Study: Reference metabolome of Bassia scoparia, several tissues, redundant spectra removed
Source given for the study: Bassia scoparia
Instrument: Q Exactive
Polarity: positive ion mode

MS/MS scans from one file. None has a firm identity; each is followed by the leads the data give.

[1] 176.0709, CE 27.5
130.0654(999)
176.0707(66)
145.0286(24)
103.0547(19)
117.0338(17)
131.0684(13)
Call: Neutral losses: CH2O2 to 130.0654. Tentatively Indole-3-acetic acid, O=C(O)Cc1c[nH]c2ccccc12 (C10H9NO2, [M+H]+). Confidence 0.52.
Possible structures for C10H9NO2 [M+H]+ (probability): Indole-3-acetic acid, O=C(O)Cc1c[nH]c2ccccc12, p=0.52 | not listed, p=0.48

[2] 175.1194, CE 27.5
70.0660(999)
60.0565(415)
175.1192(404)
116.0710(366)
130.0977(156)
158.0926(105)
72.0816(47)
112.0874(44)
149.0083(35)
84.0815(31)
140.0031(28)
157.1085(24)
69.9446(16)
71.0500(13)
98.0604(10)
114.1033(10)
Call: Neutral losses: NH3 to 158.0926, CH3NO to 130.0977. Tentatively Arginine, NC(N)=NCCCC(N)C(=O)O (C6H14N4O2, [M+H]+). Likely class: Carboxylic acids and derivatives. Confidence 0.69.
Possible structures for C6H14N4O2 [M+H]+ (probability): Arginine, NC(N)=NCCCC(N)C(=O)O, p=0.69 | not listed, p=0.31

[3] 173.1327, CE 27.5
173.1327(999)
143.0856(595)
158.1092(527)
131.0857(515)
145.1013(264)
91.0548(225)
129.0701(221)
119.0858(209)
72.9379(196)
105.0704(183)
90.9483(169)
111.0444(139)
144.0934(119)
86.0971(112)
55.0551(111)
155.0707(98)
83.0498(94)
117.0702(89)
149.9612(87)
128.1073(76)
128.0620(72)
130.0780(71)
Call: Neutral losses: C2H4 to 145.1013, C3H6 to 131.0857, C4H8 to 117.0702, C5H8 to 105.0704. Small ions: 145.1013 C11H13+, 143.0856 C11H11+, 131.0857 C10H11+.

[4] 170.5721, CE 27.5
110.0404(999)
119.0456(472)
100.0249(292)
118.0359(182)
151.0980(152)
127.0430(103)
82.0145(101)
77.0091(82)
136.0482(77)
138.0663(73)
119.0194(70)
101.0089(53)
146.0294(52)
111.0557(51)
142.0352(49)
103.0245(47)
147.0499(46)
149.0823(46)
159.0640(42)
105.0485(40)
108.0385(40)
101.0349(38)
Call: Not annotated.

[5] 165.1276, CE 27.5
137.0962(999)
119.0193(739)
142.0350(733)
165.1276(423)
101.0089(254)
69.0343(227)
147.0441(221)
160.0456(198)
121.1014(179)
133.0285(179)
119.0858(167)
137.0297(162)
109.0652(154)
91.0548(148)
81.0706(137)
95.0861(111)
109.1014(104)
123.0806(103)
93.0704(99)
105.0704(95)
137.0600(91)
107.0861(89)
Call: Neutral losses: C2H4 to 137.0962, C3H6 to 123.0806, C2H6O to 119.0858, C4H8 to 109.0652. Peaks explained: 137.0962 C9H13O+, 121.1014 C9H13+, 119.0858 C9H11+, 109.0652 C7H9O+, 91.0548 C7H7+, 69.0343 C4H5O+. Composition C11H17O+; not identified further.

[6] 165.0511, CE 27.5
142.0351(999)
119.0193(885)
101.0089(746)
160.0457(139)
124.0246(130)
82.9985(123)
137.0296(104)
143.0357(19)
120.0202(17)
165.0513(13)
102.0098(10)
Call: Likely magnesium adduct ion: MgC6H9N2O2+. Confidence 0.94.

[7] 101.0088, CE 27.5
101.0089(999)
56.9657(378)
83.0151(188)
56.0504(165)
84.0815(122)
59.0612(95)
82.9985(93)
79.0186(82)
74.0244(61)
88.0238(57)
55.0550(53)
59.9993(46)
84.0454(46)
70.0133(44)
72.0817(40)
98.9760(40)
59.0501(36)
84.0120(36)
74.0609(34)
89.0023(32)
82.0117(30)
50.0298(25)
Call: Neutral losses: H2O to 82.9985.

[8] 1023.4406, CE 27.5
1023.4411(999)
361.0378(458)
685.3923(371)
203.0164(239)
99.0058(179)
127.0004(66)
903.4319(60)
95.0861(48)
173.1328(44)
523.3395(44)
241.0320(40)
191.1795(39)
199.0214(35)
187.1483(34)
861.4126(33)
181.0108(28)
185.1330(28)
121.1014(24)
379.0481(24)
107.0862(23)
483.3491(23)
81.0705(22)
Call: Peaks explained: 685.3923 C37H58NaO10+, 361.0378 C11H14NaO12+. Best ion formula, uncertain: C48H72NaO22+. Confidence 0.55.

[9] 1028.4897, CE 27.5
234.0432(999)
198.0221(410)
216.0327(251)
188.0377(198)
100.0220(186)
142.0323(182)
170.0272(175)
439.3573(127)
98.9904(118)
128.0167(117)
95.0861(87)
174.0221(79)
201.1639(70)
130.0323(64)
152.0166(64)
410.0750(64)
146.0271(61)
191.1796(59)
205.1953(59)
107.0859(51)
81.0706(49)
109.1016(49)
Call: Small ions: 107.0859 C8H11+, 95.0861 C7H11+.

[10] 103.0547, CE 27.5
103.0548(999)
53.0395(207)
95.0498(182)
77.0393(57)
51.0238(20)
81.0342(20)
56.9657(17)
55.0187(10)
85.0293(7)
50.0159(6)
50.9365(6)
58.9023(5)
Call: Best ion formula, uncertain: C8H7+. This spectrum alone may not be enough to confirm it. Confidence 0.67.

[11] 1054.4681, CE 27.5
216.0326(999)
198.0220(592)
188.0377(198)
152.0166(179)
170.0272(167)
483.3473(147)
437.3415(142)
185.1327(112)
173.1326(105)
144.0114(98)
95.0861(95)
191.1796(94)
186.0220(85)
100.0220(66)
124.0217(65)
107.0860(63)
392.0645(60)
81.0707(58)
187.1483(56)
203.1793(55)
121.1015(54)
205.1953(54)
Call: Small ions: 173.1326 C13H17+, 107.0860 C8H11+, 95.0861 C7H11+.

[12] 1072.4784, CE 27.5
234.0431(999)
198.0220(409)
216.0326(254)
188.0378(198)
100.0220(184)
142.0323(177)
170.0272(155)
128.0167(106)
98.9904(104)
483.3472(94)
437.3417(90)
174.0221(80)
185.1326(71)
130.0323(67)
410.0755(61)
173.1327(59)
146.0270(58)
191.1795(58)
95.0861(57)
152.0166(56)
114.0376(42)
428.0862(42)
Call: Small ions: 173.1327 C13H17+, 95.0861 C7H11+.

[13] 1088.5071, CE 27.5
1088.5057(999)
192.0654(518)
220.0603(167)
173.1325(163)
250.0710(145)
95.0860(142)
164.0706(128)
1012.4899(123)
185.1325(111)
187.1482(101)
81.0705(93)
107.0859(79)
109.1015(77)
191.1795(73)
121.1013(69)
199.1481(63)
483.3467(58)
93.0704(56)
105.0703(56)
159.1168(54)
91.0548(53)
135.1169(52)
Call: Small ions: 173.1325 C13H17+, 95.0860 C7H11+, 81.0705 C6H9+.

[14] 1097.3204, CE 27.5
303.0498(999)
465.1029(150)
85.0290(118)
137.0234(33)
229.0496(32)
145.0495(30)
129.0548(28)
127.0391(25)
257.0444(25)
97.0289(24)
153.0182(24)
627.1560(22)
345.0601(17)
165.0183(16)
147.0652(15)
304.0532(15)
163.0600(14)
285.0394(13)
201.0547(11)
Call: Fragment formulas: 465.1029 C21H21O12+, 303.0498 C15H11O7+, 85.0290 C4H5O2+. Best ion formula, uncertain: C45H61O31+. Likely class: Flavonoids. Confidence 0.88.

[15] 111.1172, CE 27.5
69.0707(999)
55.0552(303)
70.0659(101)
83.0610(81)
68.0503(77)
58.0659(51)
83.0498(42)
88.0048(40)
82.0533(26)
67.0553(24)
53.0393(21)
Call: Neutral losses: C3H6 to 69.0707, C4H8 to 55.0552.

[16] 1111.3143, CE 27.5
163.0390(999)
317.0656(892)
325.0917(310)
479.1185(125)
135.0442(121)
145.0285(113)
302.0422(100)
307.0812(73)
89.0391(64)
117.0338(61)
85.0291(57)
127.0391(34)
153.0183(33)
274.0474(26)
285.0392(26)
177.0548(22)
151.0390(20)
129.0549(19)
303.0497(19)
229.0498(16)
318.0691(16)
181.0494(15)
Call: Fragment formulas: 317.0656 C16H13O7+, 163.0390 C9H7O3+. Best ion formula, uncertain: C49H59O29+. Likely class: Flavonoids. Confidence 0.80.

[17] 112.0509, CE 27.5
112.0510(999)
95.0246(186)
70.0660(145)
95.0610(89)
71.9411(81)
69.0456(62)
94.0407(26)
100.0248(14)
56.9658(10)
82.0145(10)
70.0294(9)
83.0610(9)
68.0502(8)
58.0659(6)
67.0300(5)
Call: Neutral losses: NH3 to 95.0246, H2O to 94.0407, HNCO to 69.0456. Likely Cytosine, N=c1ccnc(O)[nH]1 (C4H5N3O, [M+H]+).

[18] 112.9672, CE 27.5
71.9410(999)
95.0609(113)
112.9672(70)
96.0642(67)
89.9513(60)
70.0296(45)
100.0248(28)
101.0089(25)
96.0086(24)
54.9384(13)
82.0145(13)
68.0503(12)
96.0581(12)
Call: Likely inorganic or metal-containing ion. Confidence 0.80.

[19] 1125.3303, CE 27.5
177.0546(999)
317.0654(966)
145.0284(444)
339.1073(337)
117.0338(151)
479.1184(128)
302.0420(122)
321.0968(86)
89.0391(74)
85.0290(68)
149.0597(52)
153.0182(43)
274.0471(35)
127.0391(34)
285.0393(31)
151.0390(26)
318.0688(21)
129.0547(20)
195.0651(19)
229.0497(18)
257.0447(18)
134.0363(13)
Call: Fragment formulas: 339.1073 C16H19O8+, 317.0654 C16H13O7+, 177.0546 C10H9O3+, 145.0284 C9H5O2+. Best ion formula, uncertain: C50H61O29+. Confidence 0.58.
Possible structures for C50H60O29 [M+H]+ (probability): COc1cc(C=CC(=O)OCC2OC(Oc3c(-c4ccc(O)c(OC)c4)oc4cc(O)cc(O)c4c3=O)C(OC3OC(C)C(OC4OC(CO)C(O)C(O)C4O)C(OC4OC(CO)C(O)C(O)C4O)C3O)C(O)C2O)ccc1O (in silico), p=0.11 | not listed, p=0.89

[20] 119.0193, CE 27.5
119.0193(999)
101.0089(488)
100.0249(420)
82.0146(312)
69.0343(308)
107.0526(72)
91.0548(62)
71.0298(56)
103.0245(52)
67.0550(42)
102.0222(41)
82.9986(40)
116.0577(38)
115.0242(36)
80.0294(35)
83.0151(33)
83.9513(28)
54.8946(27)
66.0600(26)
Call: Likely magnesium adduct ion: MgC2H7O4+. Confidence 0.61.

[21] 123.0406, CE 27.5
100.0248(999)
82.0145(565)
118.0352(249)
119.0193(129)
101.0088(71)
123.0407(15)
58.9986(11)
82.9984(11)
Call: Likely magnesium adduct ion: MgC4H7N2O+. Confidence 0.82.

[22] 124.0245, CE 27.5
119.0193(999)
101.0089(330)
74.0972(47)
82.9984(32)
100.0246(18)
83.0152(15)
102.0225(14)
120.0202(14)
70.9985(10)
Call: Likely magnesium adduct ion: MgC4H6NO2+. Confidence 0.91.
